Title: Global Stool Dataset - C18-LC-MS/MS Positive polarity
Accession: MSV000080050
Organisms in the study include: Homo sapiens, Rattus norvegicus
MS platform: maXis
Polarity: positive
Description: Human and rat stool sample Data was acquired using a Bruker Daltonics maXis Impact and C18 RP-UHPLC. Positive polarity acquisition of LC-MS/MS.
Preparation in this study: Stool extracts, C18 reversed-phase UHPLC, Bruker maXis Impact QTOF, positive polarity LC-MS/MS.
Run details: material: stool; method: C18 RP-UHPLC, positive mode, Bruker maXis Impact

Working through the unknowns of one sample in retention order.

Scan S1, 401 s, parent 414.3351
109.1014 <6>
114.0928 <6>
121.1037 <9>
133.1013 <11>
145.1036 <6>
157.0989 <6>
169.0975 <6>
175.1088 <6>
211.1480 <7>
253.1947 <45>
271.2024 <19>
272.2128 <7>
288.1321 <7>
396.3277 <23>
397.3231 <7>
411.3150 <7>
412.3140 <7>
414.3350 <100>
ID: Tentatively Solasodine, CC1CCC2(NC1)OC1CC3C4CC=C5CC(O)CCC5(C)C4CCC3(C)C1C2C or a related isomer (C27H43NO2, [M+H]+). (p = 0.56).
Chance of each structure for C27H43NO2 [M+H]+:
Solasodine, CC1CCC2(NC1)OC1CC3C4CC=C5CC(O)CCC5(C)C4CCC3(C)C1C2C 26%
CC1CCNC2(C1)OC1CC3C4CC=C5CC(O)CCC5(C)C4CCC3(C)C1C2C 10%
CC1CCC2(NC1)OC1CC3C4CC=C5CC(O)CCC5(C)C4CCC3C1(C)C2C 5%
CC1CCC2(NC1)OC1CC3C4C=CC5CC(O)CCC5(C)C4CCC3(C)C1C2C 4%
other 55%
Peaks:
109.1014 C8H13+
133.1013 C10H13+
157.0989 C12H13+
175.1088 C12H15O+
211.1480 C16H19+
253.1947 C19H25+
271.2024 C19H27O+
396.3277 C27H42NO+ loss of H2O
414.3350 precursor

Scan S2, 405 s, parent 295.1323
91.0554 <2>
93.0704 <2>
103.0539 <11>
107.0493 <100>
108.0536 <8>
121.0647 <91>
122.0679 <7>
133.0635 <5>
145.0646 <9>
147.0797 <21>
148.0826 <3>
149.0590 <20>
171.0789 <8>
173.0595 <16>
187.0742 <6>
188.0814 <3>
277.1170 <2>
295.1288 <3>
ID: Ion C19H19O3+, likely [M+H]+ of C19H18O3; structure open. (p = 0.73).
Peaks:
103.0539 C8H7+
107.0493 C7H7O+
121.0647 C8H9O+
133.0635 C9H9O+
145.0646 C10H9O+
147.0797 C10H11O+
149.0590 C9H9O2+
171.0789 C12H11O+
173.0595 C11H9O2+
187.0742 C12H11O2+
295.1288 precursor

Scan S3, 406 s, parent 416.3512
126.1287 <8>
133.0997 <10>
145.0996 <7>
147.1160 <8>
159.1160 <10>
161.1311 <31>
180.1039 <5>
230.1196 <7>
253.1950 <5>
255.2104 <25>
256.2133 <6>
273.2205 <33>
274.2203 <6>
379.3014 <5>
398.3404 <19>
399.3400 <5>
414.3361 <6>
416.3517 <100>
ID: [M+H]+ of C27H45NO2; best candidate, uncertain: Tomatidine, CC1CCC2(NC1)OC1CC3C4CCC5CC(O)CCC5(C)C4CCC3(C)C1C2C. (p = 0.56).
Chance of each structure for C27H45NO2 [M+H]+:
Tomatidine, CC1CCC2(NC1)OC1CC3C4CCC5CC(O)CCC5(C)C4CCC3(C)C1C2C 56%
C=C(CN)CCC1OC2CC3C4CCC5CC(O)CCC5(C)C4CCC3(C)C2C1C 6%
other 38%
Peaks:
126.1287 C8H16N+
133.0997 C10H13+
145.0996 C11H13+
147.1160 C11H15+
159.1160 C12H15+
161.1311 C12H17+
255.2104 C19H27+
273.2205 C19H29O+
398.3404 C27H44NO+ loss of H2O
416.3517 precursor

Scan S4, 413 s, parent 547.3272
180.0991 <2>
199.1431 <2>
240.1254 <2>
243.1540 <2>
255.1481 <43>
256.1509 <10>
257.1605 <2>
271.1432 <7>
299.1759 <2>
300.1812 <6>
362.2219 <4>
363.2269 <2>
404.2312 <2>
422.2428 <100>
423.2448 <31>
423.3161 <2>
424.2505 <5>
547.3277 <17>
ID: Ion C32H43N4O4+, likely [M+H]+ of C32H42N4O4; structure open. (p = 0.79).
Peaks:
255.1481 C16H19N2O+
271.1432 C16H19N2O2+
362.2219 C23H28N3O+
547.3277 precursor

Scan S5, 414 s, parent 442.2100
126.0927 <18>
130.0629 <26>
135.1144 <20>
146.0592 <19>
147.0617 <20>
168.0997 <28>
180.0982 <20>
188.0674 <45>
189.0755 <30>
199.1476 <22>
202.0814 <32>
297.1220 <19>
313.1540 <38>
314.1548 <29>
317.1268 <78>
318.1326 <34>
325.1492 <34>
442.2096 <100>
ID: Best ion formula, uncertain: C25H29N3NaO3+. A better scan would help confirm this. (p = 0.83).
Peaks:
146.0592 C9H8NO+
188.0674 C9H11NNaO2+
199.1476 C15H19+
202.0814 C10H13NNaO2+
314.1548 C22H20NO+
442.2096 precursor

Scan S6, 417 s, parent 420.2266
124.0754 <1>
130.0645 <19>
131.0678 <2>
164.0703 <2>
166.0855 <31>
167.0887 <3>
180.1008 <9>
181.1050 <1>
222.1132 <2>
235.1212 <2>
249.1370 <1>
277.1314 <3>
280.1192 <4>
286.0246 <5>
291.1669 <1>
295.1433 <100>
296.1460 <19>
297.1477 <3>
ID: Best ion formula, uncertain: C25H30N3O3+. (p = 0.61).
Peaks:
130.0645 C9H8N+
166.0855 C9H12NO2+

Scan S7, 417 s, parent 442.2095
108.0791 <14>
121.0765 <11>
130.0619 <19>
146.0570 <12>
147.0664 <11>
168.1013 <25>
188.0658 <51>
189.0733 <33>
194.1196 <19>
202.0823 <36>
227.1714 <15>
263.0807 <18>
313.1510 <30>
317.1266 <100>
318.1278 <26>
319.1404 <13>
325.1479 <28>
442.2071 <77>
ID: Best ion formula, uncertain: C25H29N3NaO3+. A better scan would help confirm this. (p = 0.58).
Peaks:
121.0765 C7H9N2+
168.1013 C9H14NO2+
188.0658 C9H11NNaO2+
202.0823 C10H13NNaO2+
325.1479 C17H22N2NaO3+
442.2071 precursor

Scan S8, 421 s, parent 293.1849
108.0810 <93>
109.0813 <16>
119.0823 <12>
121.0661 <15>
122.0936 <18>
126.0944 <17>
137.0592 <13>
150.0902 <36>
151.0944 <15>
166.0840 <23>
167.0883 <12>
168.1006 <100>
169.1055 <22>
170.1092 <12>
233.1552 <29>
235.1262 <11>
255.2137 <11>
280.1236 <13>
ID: Best ion formula, uncertain: C16H25N2O3+. (p = 0.55).
Peaks:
108.0810 C7H10N+
119.0823 C4H11N2O2+
121.0661 C8H9O+
137.0592 C8H9O2+
150.0902 C9H12NO+
166.0840 C9H12NO2+
168.1006 C9H14NO2+
233.1552 C15H21O2+ loss of CH4N2O

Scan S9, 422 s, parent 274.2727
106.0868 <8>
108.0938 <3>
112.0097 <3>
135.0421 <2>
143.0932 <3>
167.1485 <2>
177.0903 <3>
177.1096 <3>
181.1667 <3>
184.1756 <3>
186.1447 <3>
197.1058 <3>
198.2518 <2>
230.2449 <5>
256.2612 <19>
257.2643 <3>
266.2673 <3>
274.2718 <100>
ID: Best ion formula, uncertain: C16H36NO2+.

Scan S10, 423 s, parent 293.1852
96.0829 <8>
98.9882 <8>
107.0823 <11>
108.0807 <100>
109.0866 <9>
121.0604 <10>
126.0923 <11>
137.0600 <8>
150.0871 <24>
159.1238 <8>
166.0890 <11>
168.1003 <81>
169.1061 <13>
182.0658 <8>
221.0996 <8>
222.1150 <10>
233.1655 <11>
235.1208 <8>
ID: Best ion formula, uncertain: C16H25N2O3+. (p = 0.53).
Peaks:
107.0823 C3H11N2O2+
108.0807 C7H10N+
121.0604 C3H9N2O3+
126.0923 C7H12NO+
137.0600 C8H9O2+
168.1003 C9H14NO2+
233.1655 C14H21N2O+ loss of C2H4O2

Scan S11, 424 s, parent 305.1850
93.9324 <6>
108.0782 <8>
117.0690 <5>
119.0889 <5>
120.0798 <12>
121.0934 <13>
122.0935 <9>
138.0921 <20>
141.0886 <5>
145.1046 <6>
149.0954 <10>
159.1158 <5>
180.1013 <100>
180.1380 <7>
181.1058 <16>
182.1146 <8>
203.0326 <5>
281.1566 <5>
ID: Ion C17H25N2O3+, likely [M+H]+ of C17H24N2O3; structure open. A better scan would help confirm this. (p = 0.87).
Peaks:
117.0690 C9H9+
120.0798 C8H10N+
138.0921 C8H12NO+
141.0886 C8H13O2+
149.0954 C10H13O+
159.1158 C12H15+
180.1380 C11H18NO+
182.1146 C10H16NO2+

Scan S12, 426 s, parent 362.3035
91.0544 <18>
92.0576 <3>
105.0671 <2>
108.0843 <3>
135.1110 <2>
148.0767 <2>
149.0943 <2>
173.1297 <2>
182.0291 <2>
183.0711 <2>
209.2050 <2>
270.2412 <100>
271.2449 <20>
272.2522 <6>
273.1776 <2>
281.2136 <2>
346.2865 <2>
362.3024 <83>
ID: Composition C23H40NO2+; not identified further. A better scan would help confirm this. (p = 0.95).
Peaks:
91.0544 C7H7+
270.2412 C16H32NO2+ loss of C7H8
362.3024 precursor

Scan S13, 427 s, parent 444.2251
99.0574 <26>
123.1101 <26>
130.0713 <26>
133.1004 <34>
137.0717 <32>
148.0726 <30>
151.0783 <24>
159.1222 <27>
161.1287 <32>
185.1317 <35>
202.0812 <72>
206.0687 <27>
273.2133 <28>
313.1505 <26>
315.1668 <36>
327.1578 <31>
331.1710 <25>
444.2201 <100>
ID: Ion C25H31N3NaO3+, likely [M+Na]+ of C25H31N3O3; structure open. Another ion of the same compound would help confirm this. (p = 0.78).
Peaks:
133.1004 C10H13+
137.0717 C7H9N2O+
185.1317 C14H17+
202.0812 C10H13NNaO2+
331.1710 C23H23O2+
444.2201 precursor

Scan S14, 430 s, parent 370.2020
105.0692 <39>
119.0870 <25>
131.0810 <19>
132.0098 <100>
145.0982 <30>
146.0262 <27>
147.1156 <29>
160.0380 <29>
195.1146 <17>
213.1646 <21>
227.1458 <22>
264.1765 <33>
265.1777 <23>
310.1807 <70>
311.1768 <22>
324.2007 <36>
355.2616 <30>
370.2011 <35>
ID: Best ion formula, uncertain: C19H32NO4S+. A better scan would help confirm this. (p = 0.87).
Peaks:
105.0692 C8H9+
119.0870 C6H15S+
132.0098 C4H6NO2S+
146.0262 C5H8NO2S+
147.1156 C11H15+
160.0380 C9H6NO2+
195.1146 C15H15+
227.1458 C13H23OS+
265.1777 C16H25O3+
310.1807 C17H28NO2S+ loss of C2H4O2
324.2007 C18H30NO2S+ loss of CH2O2
370.2011 precursor

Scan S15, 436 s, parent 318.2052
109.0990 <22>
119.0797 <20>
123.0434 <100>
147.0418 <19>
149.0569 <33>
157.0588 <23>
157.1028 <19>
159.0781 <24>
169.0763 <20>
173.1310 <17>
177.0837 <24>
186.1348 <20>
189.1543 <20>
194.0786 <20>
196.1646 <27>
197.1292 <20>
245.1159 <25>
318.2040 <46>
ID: Best ion formula, uncertain: C19H28NO3+. Much of the strong signal is not assigned to this ion.

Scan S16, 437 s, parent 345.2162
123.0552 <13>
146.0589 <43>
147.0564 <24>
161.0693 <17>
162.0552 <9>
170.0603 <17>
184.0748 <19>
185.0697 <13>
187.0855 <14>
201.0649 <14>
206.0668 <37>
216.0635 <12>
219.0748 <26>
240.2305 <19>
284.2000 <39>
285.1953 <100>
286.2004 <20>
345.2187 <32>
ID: Ion C20H29N2O3+, likely [M+H]+ of C20H28N2O3; structure open. (p = 0.83).
Peaks:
123.0552 C6H7N2O+
146.0589 C9H8NO+
147.0564 C8H7N2O+
161.0693 C9H9N2O+
162.0552 C9H8NO2+
170.0603 C11H8NO+
184.0748 C12H10NO+
185.0697 C11H9N2O+
187.0855 C11H11N2O+
201.0649 C11H9N2O2+
216.0635 C12H10NO3+
219.0748 C11H11N2O3+
284.2000 C19H26NO+ loss of CH3NO2
285.1953 C18H25N2O+ loss of C2H4O2
345.2187 precursor

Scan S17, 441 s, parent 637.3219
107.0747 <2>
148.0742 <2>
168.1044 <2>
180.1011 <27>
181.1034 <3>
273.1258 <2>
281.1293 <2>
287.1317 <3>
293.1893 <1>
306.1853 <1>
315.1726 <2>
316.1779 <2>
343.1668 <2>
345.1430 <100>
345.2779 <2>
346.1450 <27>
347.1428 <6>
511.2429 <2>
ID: Best ion formula, uncertain: C34H45N4O8+. (p = 0.64)

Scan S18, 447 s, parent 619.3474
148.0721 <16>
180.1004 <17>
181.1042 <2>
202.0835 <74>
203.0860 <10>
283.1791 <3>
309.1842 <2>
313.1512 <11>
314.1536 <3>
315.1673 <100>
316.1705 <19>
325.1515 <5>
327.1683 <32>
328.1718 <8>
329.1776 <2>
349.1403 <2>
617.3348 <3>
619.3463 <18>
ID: [M+Na]+ of C33H48N4O6, probably Stercobilinogen, CCC1C(=O)NC(Cc2[nH]c(Cc3[nH]c(CC4NC(=O)C(C)C4CC)c(C)c3CCC(=O)O)c(CCC(=O)O)c2C)C1C. (p = 0.75).
Chance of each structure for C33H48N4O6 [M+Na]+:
Stercobilinogen, CCC1C(=O)NC(Cc2[nH]c(Cc3[nH]c(CC4NC(=O)C(C)C4CC)c(C)c3CCC(=O)O)c(CCC(=O)O)c2C)C1C 75%
other 25%

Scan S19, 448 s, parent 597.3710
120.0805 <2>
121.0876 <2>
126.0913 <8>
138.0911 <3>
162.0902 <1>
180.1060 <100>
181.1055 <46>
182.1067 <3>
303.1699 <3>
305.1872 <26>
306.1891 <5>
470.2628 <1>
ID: Composition C33H49N4O6+; not identified further. A better scan would help confirm this.

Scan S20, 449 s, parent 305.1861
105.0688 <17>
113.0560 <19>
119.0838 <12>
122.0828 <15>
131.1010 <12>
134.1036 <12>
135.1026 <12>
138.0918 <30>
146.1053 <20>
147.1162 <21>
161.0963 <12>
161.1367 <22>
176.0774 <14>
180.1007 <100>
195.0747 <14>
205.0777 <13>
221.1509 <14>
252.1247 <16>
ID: Best ion formula, uncertain: C17H25N2O3+. A better scan would help confirm this. (p = 0.73).
Peaks:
105.0688 C8H9+
119.0838 C9H11+
135.1026 C6H15O3+
138.0918 C8H12NO+
147.1162 C11H15+
161.0963 C11H13O+
195.0747 C9H11N2O3+
221.1509 C14H21O2+ loss of C3H4N2O

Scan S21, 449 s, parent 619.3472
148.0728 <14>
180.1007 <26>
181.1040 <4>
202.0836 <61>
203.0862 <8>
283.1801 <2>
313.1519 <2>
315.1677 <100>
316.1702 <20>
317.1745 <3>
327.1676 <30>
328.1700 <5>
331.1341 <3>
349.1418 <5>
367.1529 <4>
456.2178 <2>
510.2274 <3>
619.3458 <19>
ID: [M+Na]+ of C33H48N4O6, probably Stercobilinogen, CCC1C(=O)NC(Cc2[nH]c(Cc3[nH]c(CC4NC(=O)C(C)C4CC)c(C)c3CCC(=O)O)c(CCC(=O)O)c2C)C1C. (p = 0.72).
Chance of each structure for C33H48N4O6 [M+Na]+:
Stercobilinogen, CCC1C(=O)NC(Cc2[nH]c(Cc3[nH]c(CC4NC(=O)C(C)C4CC)c(C)c3CCC(=O)O)c(CCC(=O)O)c2C)C1C 72%
other 28%

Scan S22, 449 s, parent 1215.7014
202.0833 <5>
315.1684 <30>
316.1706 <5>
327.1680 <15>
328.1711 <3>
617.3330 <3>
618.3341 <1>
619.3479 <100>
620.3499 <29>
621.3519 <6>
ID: Best ion formula, uncertain: C66H96N8NaO12+. Much of the strong signal is not assigned to this ion.

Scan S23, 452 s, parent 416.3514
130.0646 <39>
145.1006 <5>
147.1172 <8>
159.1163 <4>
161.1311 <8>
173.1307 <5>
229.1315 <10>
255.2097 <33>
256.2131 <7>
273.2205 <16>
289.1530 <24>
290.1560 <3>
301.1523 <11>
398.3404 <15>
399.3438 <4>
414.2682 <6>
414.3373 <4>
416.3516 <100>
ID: [M+H]+ of C27H45NO2; best candidate, uncertain: Tomatidine, CC1CCC2(NC1)OC1CC3C4CCC5CC(O)CCC5(C)C4CCC3(C)C1C2C. Likely class: Steroids and steroid derivatives. (p = 0.56).
Chance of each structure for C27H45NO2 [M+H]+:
Tomatidine, CC1CCC2(NC1)OC1CC3C4CCC5CC(O)CCC5(C)C4CCC3(C)C1C2C 56%
Teinemine, CC1CCC(C(C)C2C(O)CC3C4CC=C5CC(O)CCC5(C)C4CCC32C)NC1 4%
C=C(CN)CCC1OC2CC3C4CCC5CC(O)CCC5(C)C4CCC3(C)C2C1C 3%
other 37%
Peaks:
130.0646 C9H8N+
145.1006 C11H13+
147.1172 C11H15+
159.1163 C12H15+
161.1311 C12H17+
173.1307 C13H17+
255.2097 C19H27+
273.2205 C19H29O+
398.3404 C27H44NO+ loss of H2O
416.3516 precursor

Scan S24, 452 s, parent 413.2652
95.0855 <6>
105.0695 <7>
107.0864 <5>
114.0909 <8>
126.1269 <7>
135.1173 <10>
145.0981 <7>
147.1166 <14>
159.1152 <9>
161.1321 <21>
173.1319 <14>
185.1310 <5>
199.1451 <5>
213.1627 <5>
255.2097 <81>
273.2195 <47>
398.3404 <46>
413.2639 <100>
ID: [M+Na]+ of C24H38O4; probably CC(CCC(=O)O)C1CCC2C3CC(=O)C4CC(O)CCC4(C)C3CCC12C or a near isomer. Likely class: Steroids and steroid derivatives. A better scan would help confirm this. (p = 0.77).
Chance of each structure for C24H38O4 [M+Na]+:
Apocholic acid, CC(CCC(=O)O)C1CCC2=C3CCC4CC(O)CCC4(C)C3CC(O)C21C 30%
CC(CCC(=O)O)C1CCC2C3CC(=O)C4CC(O)CCC4(C)C3CCC12C 15%
7alpha-hydroxy-3-oxo-5beta-cholan-24-oate, CC(CCC(=O)O)C1CCC2C3C(O)CC4CC(=O)CCC4(C)C3CCC12C 12%
COC(=O)CC(C)C1CCC2C3C(O)CC4CC(=O)CCC4(C)C3CCC12C 5%
3beta-Hydroxy-11-oxo-5beta-cholan-24-oic Acid, CC(CCC(=O)O)C1CCC2C3CCC4CC(O)CCC4(C)C3C(=O)CC12C 3%
other 35%
Peaks:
95.0855 C7H11+
105.0695 C8H9+
107.0864 C8H11+
135.1173 C10H15+
147.1166 C11H15+
161.1321 C12H17+
173.1319 C13H17+
413.2639 precursor

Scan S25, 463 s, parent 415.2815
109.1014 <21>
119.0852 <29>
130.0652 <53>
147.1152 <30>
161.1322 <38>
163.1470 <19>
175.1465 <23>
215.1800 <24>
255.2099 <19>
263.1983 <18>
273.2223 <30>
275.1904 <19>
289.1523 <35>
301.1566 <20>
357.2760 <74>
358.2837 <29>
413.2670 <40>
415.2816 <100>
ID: [M+Na]+ of C24H40O4; probably ChenoDeoxyCholic acid, CC(CCC(=O)O)C1CCC2C3C(O)CC4CC(O)CCC4(C)C3CCC12C or a near isomer. Likely class: Steroids and steroid derivatives. (p = 0.78).
Chance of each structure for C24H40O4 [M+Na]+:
ChenoDeoxyCholic acid, CC(CCC(=O)O)C1CCC2C3C(O)CC4CC(O)CCC4(C)C3CCC12C 10%
Deoxycholic acid, CC(CCC(=O)O)C1CCC2C3CCC4CC(O)CCC4(C)C3CC(O)C12C 3%
other 87%
Peaks:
109.1014 C8H13+
119.0852 C9H11+
161.1322 C12H17+
163.1470 C12H19+
215.1800 C16H23+
273.2223 C19H29O+
415.2816 precursor
